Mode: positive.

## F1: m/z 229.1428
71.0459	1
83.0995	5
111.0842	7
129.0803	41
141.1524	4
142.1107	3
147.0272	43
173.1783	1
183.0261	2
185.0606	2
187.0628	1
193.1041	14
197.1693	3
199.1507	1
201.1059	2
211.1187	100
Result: Ion formula C12H21O4+; adduct and structure open. This scan alone may not settle the call. Some main peaks are unassigned, so the spectrum may be mixed. Observed at 7.7 min.

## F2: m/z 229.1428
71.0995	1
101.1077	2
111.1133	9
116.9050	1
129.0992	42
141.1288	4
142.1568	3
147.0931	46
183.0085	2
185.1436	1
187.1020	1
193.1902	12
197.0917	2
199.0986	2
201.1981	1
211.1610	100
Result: Ion formula probably C12H21O4+. This scan alone may not settle the call. Some main peaks are unassigned, so the spectrum may be mixed. Observed at 7.7 min.

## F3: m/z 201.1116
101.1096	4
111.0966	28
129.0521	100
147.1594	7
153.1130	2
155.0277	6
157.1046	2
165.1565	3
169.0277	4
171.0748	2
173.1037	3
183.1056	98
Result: Ion formula probably C10H17O4+. This scan alone may not settle the call. Some main peaks are unassigned, so the spectrum may be mixed. Observed at 7.7 min.

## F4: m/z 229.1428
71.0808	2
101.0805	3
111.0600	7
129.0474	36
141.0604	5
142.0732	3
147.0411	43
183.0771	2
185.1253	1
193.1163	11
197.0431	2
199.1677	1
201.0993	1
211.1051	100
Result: Ion formula probably C12H21O4+. This scan alone may not settle the call. Some main peaks are unassigned, so the spectrum may be mixed. Observed at 7.7 min.

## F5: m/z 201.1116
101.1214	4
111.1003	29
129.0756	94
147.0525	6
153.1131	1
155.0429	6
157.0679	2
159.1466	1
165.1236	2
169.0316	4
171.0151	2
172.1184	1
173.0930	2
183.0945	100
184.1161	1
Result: Ion formula probably C10H17O4+. This scan alone may not settle the call. Some main peaks are unassigned, so the spectrum may be mixed. Observed at 7.7 min.

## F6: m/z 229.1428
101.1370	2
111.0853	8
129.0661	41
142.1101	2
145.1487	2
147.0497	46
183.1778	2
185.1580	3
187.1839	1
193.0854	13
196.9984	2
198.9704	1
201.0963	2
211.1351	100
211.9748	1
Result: Ion formula probably C12H21O4+. This scan alone may not settle the call. Observed at 7.7 min.

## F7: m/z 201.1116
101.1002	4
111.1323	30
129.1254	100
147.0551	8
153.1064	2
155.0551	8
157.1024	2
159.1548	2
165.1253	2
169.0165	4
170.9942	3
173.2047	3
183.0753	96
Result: Ion formula probably C10H17O4+. This scan alone may not settle the call. Some main peaks are unassigned, so the spectrum may be mixed. Observed at 7.7 min.

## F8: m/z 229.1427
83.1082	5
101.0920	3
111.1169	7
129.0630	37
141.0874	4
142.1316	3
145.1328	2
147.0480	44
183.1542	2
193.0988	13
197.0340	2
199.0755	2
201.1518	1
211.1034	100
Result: Ion formula probably C12H21O4+. This scan alone may not settle the call. Some main peaks are unassigned, so the spectrum may be mixed. Observed at 7.7 min.

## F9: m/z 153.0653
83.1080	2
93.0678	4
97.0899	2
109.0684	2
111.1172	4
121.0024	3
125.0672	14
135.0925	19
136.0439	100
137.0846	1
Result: Ion formula probably C7H9N2O2+. This scan alone may not settle the call. Some main peaks are unassigned, so the spectrum may be mixed. Observed at 7.7 min.

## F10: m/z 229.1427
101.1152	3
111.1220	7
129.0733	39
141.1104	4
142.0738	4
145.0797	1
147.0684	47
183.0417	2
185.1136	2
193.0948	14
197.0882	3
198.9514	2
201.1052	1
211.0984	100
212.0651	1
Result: Ion formula C12H21O4+; adduct and structure open. This scan alone may not settle the call. Some main peaks are unassigned, so the spectrum may be mixed. Observed at 7.8 min.

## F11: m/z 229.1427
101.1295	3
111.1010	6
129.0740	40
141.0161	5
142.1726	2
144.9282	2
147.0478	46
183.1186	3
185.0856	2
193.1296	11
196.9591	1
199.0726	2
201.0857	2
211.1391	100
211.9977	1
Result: Ion formula probably C12H21O4+. This scan alone may not settle the call. Some main peaks are unassigned, so the spectrum may be mixed. Observed at 7.8 min.

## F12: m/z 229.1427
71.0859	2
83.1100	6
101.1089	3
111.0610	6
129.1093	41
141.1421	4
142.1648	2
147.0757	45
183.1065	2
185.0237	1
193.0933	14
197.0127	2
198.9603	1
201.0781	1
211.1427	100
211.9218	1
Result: Ion formula probably C12H21O4+. This scan alone may not settle the call. Some main peaks are unassigned, so the spectrum may be mixed. Observed at 7.8 min.

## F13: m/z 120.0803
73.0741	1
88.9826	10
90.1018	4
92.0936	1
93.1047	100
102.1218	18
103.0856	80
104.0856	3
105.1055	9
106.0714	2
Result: Ion formula C8H10N+; adduct and structure open. This scan alone may not settle the call. Some main peaks are unassigned, so the spectrum may be mixed. Observed at 7.8 min.

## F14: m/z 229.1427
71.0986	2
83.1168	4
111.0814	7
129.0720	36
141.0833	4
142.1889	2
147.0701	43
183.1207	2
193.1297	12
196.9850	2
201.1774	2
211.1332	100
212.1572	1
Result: Ion C12H21O4+, likely [M+H]+ of C12H20O4; structure open. Confidence 0.72. Observed at 7.8 min.
Annotated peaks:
  111.0814 = C7H11O+
  211.1332 = C12H19O3+

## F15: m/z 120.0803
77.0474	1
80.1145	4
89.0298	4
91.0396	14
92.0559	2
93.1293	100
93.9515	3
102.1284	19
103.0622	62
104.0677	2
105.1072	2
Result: Ion formula probably C8H10N+. This scan alone may not settle the call. Some main peaks are unassigned, so the spectrum may be mixed. Observed at 7.8 min.

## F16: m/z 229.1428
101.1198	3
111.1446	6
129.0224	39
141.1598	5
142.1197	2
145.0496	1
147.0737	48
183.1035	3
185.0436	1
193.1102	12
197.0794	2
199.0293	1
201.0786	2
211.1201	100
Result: Ion formula probably C12H21O4+. This scan alone may not settle the call. Some main peaks are unassigned, so the spectrum may be mixed. Observed at 7.8 min.

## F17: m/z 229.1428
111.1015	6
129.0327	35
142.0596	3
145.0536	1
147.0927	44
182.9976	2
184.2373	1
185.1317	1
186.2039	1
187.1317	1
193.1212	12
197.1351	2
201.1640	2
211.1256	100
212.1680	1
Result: Ion formula probably C12H21O4+. This scan alone may not settle the call. Some main peaks are unassigned, so the spectrum may be mixed. Observed at 7.9 min.

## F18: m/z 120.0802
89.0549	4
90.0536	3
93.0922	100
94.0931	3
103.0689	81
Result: Ion formula probably C8H10N+. This scan alone may not settle the call. Some main peaks are unassigned, so the spectrum may be mixed. Observed at 7.9 min.

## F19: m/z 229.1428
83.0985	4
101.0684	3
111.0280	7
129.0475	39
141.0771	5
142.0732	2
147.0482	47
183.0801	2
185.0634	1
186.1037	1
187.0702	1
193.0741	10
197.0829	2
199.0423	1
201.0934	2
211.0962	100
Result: Ion formula probably C12H21O4+. This scan alone may not settle the call. Some main peaks are unassigned, so the spectrum may be mixed. Observed at 7.9 min.

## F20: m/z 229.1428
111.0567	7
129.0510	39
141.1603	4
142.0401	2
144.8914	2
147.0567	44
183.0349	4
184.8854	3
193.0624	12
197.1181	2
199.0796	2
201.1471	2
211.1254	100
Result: Ion formula probably C12H21O4+. This scan alone may not settle the call. Some main peaks are unassigned, so the spectrum may be mixed. Observed at 8.1 min.

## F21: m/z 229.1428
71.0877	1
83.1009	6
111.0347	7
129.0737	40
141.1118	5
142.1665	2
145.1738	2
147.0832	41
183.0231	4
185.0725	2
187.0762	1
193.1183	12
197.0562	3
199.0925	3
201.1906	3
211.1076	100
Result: Ion formula C12H21O4+; adduct and structure open. This scan alone may not settle the call. Some main peaks are unassigned, so the spectrum may be mixed. Observed at 8.2 min.

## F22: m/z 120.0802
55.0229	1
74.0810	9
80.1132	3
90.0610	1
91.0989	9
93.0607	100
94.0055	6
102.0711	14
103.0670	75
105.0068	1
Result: Ion formula probably C8H10N+. This scan alone may not settle the call. Some main peaks are unassigned, so the spectrum may be mixed. Observed at 8.2 min.

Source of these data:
Organism: Homo sapiens
Acquired on: LTQ Orbitrap Velos (Thermo Scientific)
Material: maternal plasma
Study: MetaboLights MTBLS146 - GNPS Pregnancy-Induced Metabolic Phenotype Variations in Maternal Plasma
